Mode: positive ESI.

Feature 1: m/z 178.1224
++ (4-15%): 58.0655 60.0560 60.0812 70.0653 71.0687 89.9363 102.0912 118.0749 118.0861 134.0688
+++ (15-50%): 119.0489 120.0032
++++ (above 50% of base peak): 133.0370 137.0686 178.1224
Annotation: The ion is C11H16NO+. A better scan would help confirm this. Retention 0.2 min.

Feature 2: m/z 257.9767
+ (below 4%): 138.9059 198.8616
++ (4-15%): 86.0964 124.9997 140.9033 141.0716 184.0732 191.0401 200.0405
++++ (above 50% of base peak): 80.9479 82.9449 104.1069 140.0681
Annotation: Likely inorganic or metal-containing ion. A better scan would help confirm this. (p = 0.78). Retention 0.2 min.

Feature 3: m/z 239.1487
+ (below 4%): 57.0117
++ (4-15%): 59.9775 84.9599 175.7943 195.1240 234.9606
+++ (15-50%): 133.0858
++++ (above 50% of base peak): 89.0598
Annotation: [M+H]+ of C10H22O6; probably pentaethylene glycol, OCCOCCOCCOCCOCCO or a near isomer. (p = 0.82). Retention 0.1 min.
Chance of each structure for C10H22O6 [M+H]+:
- 0.42 pentaethylene glycol, OCCOCCOCCOCCOCCO
- 0.58 none of these
Peak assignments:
- m/z 89.0598 C4H9O2+
- m/z 133.0858 C6H13O3+

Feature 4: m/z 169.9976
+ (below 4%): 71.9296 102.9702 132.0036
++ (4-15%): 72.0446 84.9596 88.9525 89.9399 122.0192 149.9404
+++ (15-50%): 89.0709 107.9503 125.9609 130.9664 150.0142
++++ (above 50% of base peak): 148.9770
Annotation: Likely inorganic or metal-containing ion. (p = 0.80). Retention 0.2 min.

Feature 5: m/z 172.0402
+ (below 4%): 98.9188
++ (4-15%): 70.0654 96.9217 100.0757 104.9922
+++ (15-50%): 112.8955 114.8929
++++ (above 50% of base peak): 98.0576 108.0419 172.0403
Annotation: [M+Na]+ of C5H11NO2S, probably Methionine, CSCCC(N)C(=O)O. This ion alone may not settle the call. (p = 0.86). Retention 0.3 min.
Peak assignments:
- m/z 70.0654 C4H8N+
- m/z 98.0576 C3H9NNaO+ (loss of C2H2OS)
- m/z 100.0757 C5H10NO+ (loss of HNaOS)
- m/z 108.0419 C4H7NNaO+ (loss of CH4OS)
- m/z 172.0403 C5H11NNaO2S+ precursor

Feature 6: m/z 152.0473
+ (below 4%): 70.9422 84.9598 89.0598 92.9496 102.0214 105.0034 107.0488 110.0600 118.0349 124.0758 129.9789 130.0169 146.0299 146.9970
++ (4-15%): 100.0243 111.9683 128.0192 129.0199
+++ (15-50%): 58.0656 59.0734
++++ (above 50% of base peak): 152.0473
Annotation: Fragments with one fitting formula: 89.0598 C4H9O2+, 58.0656 C3H8N+. No formula scored well. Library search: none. Retention 0.2 min.

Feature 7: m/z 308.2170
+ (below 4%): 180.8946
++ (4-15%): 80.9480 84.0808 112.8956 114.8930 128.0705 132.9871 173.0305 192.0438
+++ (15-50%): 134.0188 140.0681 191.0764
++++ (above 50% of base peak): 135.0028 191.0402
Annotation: Fragments with one fitting formula: 84.0808 C5H10N+. No formula scored well. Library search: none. Retention 0.3 min.

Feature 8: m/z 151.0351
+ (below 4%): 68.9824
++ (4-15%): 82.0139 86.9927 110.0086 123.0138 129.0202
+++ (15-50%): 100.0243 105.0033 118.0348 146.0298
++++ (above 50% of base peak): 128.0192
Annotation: Probably not a sample metabolite as such: magnesium adduct ion, MgC5H7N2O2+. (p = 0.79). Retention 0.2 min.

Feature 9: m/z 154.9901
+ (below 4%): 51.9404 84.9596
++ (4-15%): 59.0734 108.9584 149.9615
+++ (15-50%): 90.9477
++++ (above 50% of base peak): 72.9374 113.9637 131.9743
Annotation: Likely inorganic or metal-containing ion. (p = 0.80). Retention 0.2 min.

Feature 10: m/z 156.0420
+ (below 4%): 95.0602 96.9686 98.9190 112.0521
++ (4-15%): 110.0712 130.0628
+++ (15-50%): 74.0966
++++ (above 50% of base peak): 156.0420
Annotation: No formula scored well. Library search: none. Retention 0.2 min.

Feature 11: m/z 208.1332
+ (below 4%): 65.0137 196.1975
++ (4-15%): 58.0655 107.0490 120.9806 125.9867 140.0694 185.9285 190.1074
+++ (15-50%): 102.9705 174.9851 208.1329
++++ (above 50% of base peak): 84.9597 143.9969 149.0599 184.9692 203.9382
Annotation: Tentative composition C12H18NO2+. Some main peaks are unassigned, so the spectrum may be mixed. Retention 0.2 min.

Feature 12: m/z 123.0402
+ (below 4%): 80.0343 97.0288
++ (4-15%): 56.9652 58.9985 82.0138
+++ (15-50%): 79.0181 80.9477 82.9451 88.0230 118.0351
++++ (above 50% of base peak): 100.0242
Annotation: Probably not a sample metabolite as such: magnesium adduct ion, MgC4H7N2O+. (p = 0.70). Retention 0.2 min.

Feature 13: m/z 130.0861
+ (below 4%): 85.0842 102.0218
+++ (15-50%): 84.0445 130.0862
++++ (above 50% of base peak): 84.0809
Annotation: Tentatively Pipecolic acid, O=C(O)C1CCCCN1 (C6H11NO2, [M+H]+). (p = 0.69). Retention 0.2 min.
Chance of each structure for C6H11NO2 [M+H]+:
- 0.69 Pipecolic acid, O=C(O)C1CCCCN1
- 0.31 none of these
Peak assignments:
- m/z 84.0445 C4H6NO+ (loss of C2H6O)
- m/z 84.0809 C5H10N+ (loss of CH2O2)
- m/z 130.0862 C6H12NO2+ precursor

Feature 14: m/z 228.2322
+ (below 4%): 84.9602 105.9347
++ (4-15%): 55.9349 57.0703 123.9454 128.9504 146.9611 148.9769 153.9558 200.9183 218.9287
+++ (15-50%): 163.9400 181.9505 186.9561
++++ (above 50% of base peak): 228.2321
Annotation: Likely inorganic or metal-containing ion. (p = 0.80). Retention 0.2 min.

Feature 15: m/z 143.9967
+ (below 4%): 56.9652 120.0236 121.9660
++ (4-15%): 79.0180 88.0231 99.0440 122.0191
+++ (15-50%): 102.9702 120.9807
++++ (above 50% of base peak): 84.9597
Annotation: Likely inorganic or metal-containing ion. (p = 0.80). Retention 0.2 min.
